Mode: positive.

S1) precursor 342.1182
m/z 57.070  104 C4H9+ / 70.066  109 C4H8N+ / 74.097  999 C4H12N+ / 157.100  92 / 189.090  125 / 192.103  87 C11H14NO2+ / 217.085  93 / 222.043  111 / 232.098  105 C13H14NO3+ / 264.088  86 C13H14NO5+ loss of C2H6O3 / 278.103  180 C14H16NO5+ loss of CH2O2 + H2O / 296.111  124 / 306.098  120 C15H16NO6+ loss of 2 H2O / 324.108  224 C15H18NO7+ loss of H2O
Result: Ion C15H20NO8+, likely [M+H]+ of C15H19NO8; structure open. Elutes at 149 s.

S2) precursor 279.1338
m/z 83.049  143 C5H7O+ / 124.076  151 C7H10NO+ / 145.101  143 C11H13+ / 159.080  140 C11H11O+ / 173.095  171 / 187.075  156 C12H11O2+ loss of C2H8N2O2 / 187.112  138 C13H15O+ loss of CH4N2O3 / 218.184  161 / 233.127  169 / 234.112  156 / 247.144  271 / 251.139  144 C13H19N2O3+ loss of CO / 261.122  273 / 279.133  999 C14H19N2O4+ (precursor)
Result: Best ion formula, uncertain: C14H19N2O4+. This scan alone may not settle the call. Elutes at 150 s.

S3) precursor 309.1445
m/z 138.091  154 C8H12NO+ / 140.071  147 C7H10NO2+ / 153.055  174 C8H9O3+ / 159.081  139 C11H11O+ / 173.096  136 C12H13O+ / 189.091  140 C12H13O2+ / 217.085  187 / 217.801  146 / 221.129  294 C12H17N2O2+ loss of C3H4O3 / 263.138  139 / 264.123  175 C14H18NO4+ loss of CH3NO / 291.095  172 / 291.133  280 / 309.144  999 C15H21N2O5+ (precursor)
Result: The ion is C15H21N2O5+. This scan alone may not settle the call. Elutes at 153 s.

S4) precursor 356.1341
m/z 74.097  999 C4H12N+ / 114.091  95 C6H12NO+ / 168.175  174 / 182.081  87 / 185.096  72 C13H13O+ / 220.048  132 / 274.109  96 C15H16NO4+ loss of CH6O4 / 278.100  76 / 292.118  105 C15H18NO5+ loss of CH2O2 + H2O / 320.112  77 / 321.096  81 / 324.264  121 / 338.123  151 / 356.139  72 C16H22NO8+ (precursor)
Result: Best ion formula, uncertain: C16H22NO8+. Elutes at 154 s.

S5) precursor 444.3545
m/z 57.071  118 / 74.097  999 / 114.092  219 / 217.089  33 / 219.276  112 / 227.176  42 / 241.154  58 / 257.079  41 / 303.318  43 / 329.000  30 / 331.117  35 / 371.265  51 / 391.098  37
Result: Small ions: 114.092 C6H12NO+, 74.097 C4H12N+. Elutes at 154 s.

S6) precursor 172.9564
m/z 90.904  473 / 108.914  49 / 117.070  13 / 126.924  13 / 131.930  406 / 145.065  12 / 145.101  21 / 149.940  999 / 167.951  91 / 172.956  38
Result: Reads as inorganic or metal-containing ion. Elutes at 155 s.

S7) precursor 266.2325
m/z 57.071  100 C4H9+ / 74.097  999 / 107.086  28 / 176.107  29 / 192.102  37 / 202.087  31 / 206.081  38 / 206.117  30 / 216.102  30 / 219.207  46 / 220.098  75 / 234.113  258 / 248.093  75 / 248.126  90
Result: Best ion formula, uncertain: C13H32NO4+. This spectrum alone may not be enough to confirm it. Elutes at 156 s.

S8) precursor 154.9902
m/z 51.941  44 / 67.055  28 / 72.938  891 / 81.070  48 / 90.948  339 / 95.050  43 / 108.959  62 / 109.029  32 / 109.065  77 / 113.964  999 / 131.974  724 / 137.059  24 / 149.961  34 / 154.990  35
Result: Reads as inorganic or metal-containing ion. Elutes at 157 s.

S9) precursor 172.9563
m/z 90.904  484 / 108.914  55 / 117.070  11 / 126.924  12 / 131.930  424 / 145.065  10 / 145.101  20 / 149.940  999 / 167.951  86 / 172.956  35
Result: Reads as inorganic or metal-containing ion. Elutes at 160 s.

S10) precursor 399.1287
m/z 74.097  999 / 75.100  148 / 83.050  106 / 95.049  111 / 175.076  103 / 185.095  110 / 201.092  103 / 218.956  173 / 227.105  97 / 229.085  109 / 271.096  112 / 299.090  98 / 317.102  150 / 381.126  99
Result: Best ion formula, uncertain: C18H23O10+. This scan alone may not settle the call. Much of the strong signal is not assigned to this ion. Elutes at 163 s.

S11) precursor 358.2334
m/z 57.070  52 C4H9+ / 74.097  410 C4H12N+ / 96.081  107 C6H10N+ / 100.076  930 C5H10NO+ / 114.092  999 C6H12NO+ / 131.118  55 C6H15N2O+ / 192.101  56 / 206.117  68 / 220.016  55 / 224.127  79 / 228.122  50 / 241.154  154 / 277.106  41 / 358.238  55 C17H32N3O5+ (precursor)
Result: Ion C17H32N3O5+, likely [M+H]+ of C17H31N3O5; structure open. Elutes at 163 s.

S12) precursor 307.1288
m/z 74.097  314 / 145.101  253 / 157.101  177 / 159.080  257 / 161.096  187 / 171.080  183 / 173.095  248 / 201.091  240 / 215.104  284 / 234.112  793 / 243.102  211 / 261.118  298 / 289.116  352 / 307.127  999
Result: Small ions: 171.080 C12H11O+, 161.096 C11H13O+, 157.101 C12H13+, 145.101 C11H13+. Elutes at 165 s.

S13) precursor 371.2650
m/z 100.076  82 C5H10NO+ (piece *CCCCC(N)=O) / 100.112  217 C6H14N+ / 111.044  107 C6H7O2+ / 128.071  228 C6H10NO2+ (piece *C(=O)CCCCC(N)=O) / 140.071  70 C7H10NO2+ / 182.154  318 C11H20NO+ / 209.165  85 C12H21N2O+ / 210.149  999 C12H20NO2+ / 227.175  219 C12H23N2O2+ (piece *CCCCCCNC(=O)CCCCC(N)=O) / 228.159  67 C12H22NO3+ / 244.202  144 C12H26N3O2+ (piece *NCCCCCCNC(=O)CCCCC(N)=O) / 336.228  42 C18H30N3O3+ loss of H2O + NH3 / 337.212  176 / 354.238  147
Result: [M+H]+ of C18H34N4O4, probably N'-[6-[(6-amino-6-oxohexanoyl)amino]hexyl]hexanediamide, NC(=O)CCCCC(=O)NCCCCCCNC(=O)CCCCC(N)=O. Elutes at 165 s.
Chance of each structure for C18H34N4O4 [M+H]+: 0.76 N'-[6-[(6-amino-6-oxohexanoyl)amino]hexyl]hexanediamide, NC(=O)CCCCC(=O)NCCCCCCNC(=O)CCCCC(N)=O; 0.24 something else

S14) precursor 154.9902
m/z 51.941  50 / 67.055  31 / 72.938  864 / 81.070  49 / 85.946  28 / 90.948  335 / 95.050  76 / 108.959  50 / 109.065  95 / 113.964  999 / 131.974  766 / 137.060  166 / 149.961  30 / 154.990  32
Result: Reads as inorganic or metal-containing ion. Elutes at 167 s.

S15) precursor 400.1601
m/z 57.071  81 C4H9+ / 74.097  999 C4H12N+ / 83.049  29 / 109.065  29 / 159.080  27 / 217.087  32 / 231.102  33 / 255.101  34 / 273.111  36 / 301.107  45 / 319.118  50 C17H19O6+ loss of CH7NO3 / 347.110  43 / 365.124  55 C18H21O8+ loss of H2O + NH3 / 400.158  39 C18H26NO9+ (precursor)
Result: Best ion formula, uncertain: C18H26NO9+. Elutes at 172 s.

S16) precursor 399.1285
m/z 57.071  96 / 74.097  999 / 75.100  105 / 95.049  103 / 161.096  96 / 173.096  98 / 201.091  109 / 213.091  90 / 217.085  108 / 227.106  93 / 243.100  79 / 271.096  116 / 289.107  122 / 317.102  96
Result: The ion is C18H23O10+. This scan alone may not settle the call. Much of the strong signal is not assigned to this ion. Elutes at 174 s.

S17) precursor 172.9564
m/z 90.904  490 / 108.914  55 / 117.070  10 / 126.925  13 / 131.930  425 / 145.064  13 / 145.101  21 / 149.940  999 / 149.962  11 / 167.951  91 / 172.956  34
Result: Reads as inorganic or metal-containing ion. Elutes at 174 s.

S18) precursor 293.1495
m/z 131.086  104 C10H11+ / 145.101  88 C11H13+ / 159.081  118 C11H11O+ / 161.097  101 C11H13O+ / 173.096  113 C12H13O+ / 187.075  105 C12H11O2+ / 187.112  100 C13H15O+ / 201.091  146 C13H13O2+ loss of C2H8N2O2 / 203.107  92 C13H15O2+ loss of C2H6N2O2 / 229.086  105 C14H13O3+ loss of CH8N2O / 247.101  114 / 248.127  226 / 275.138  150 / 293.150  999 C15H21N2O4+ (precursor)
Result: Best ion formula, uncertain: C15H21N2O4+. This scan alone may not settle the call. Elutes at 175 s.
Chance of each structure for C15H20N2O4 [M+H]+: 0.13 Bripiodionen, CC(C)C1OC(=C2C(=O)C(CC(N)=O)N=C2O)C=CC1C; 0.87 something else

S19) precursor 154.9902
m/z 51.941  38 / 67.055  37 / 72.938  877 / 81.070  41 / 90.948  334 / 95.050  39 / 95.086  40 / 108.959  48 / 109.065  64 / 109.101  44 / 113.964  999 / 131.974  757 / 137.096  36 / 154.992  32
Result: Reads as inorganic or metal-containing ion. Elutes at 176 s.

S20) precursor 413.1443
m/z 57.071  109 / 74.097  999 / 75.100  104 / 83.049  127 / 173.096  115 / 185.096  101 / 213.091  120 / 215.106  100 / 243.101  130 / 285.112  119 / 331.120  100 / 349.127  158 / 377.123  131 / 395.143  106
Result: Best ion formula, uncertain: C19H25O10+. Elutes at 179 s.

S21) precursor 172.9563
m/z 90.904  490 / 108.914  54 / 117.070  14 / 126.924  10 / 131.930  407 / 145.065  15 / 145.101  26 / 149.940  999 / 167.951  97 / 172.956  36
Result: Reads as inorganic or metal-containing ion. Elutes at 181 s.

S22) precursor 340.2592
m/z 69.071  114 C5H9+ / 79.055  23 / 96.081  490 C6H10N+ / 97.065  29 / 113.108  241 C6H13N2+ / 114.092  587 C6H12NO+ / 115.076  24 / 208.181  23 / 209.165  857 C12H21N2O+ / 226.191  116 C12H24N3O+ / 227.175  359 C12H23N2O2+ / 228.159  43 C12H22NO3+ / 322.249  999 / 340.259  727 C18H34N3O3+ (precursor)
Result: The ion is C18H34N3O3+. Elutes at 183 s.

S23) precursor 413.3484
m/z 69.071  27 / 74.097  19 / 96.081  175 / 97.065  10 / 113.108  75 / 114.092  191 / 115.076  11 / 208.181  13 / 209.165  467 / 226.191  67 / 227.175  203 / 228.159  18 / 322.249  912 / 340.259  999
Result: Small ions: 114.092 C6H12NO+, 113.108 C6H13N2+, 96.081 C6H10N+. Elutes at 184 s.

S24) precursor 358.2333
m/z 57.071  61 C4H9+ / 74.097  527 C4H12N+ / 86.061  500 C4H8NO+ / 96.081  137 C6H10N+ / 101.060  207 C5H9O2+ / 114.092  999 C6H12NO+ / 150.091  273 C9H12NO+ / 152.107  58 C9H14NO+ / 178.086  437 C10H12NO2+ / 196.097  141 C10H14NO3+ / 206.118  65 / 224.129  96 C12H18NO3+ / 228.123  191 C11H18NO4+ / 241.155  176 C12H21N2O3+
Result: Best ion formula, uncertain: C17H32N3O5+. Elutes at 184 s.

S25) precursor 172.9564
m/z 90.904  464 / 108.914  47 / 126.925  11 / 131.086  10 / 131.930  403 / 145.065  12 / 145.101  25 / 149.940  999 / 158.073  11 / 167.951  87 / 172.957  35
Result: Reads as inorganic or metal-containing ion. Elutes at 187 s.

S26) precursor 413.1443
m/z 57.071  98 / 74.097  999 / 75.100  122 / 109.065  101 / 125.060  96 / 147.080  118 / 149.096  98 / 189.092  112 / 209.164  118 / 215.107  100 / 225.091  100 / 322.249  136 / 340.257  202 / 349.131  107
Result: The ion is C19H25O10+. This scan alone may not settle the call. Much of the strong signal is not assigned to this ion. Elutes at 191 s.

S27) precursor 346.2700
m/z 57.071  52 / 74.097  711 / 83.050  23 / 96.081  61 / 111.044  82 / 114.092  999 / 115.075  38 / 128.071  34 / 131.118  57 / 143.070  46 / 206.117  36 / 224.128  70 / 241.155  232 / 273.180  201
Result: Small ions: 131.118 C6H15N2O+, 114.092 C6H12NO+, 111.044 C6H7O2+, 96.081 C6H10N+, 74.097 C4H12N+. Ranked ion formulas (unconfirmed): C17H36N3O4+ (63% of fragment height). Elutes at 191 s.

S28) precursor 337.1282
m/z 74.097  678 / 143.086  677 C11H11+ / 157.101  812 C12H13+ / 173.096  734 C12H13O+ / 189.090  760 / 203.106  834 C13H15O2+ / 217.085  685 / 227.107  792 C15H15O2+ / 231.103  737 C14H15O3+ / 245.117  725 C15H17O3+ loss of C2H4O4 / 273.113  880 C16H17O4+ loss of CH2O2 + H2O / 291.128  815 / 319.123  999 / 319.208  793
Result: Ion C17H21O7+, likely [M+H]+ of C17H20O7; structure open. Elutes at 191 s.

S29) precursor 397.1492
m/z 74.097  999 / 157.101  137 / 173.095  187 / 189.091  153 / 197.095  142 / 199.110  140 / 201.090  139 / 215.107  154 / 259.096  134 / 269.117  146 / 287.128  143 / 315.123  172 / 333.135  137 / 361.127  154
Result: Ion C19H25O9+, likely [M+H]+ of C19H24O9; structure open. Elutes at 192 s.

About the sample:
Source given for the study: environmental samples
Acquired on: Q Exactive
Setting: shipboard incubation experiment
Method: LC-MS/MS positive mode, Q Exactive
Material: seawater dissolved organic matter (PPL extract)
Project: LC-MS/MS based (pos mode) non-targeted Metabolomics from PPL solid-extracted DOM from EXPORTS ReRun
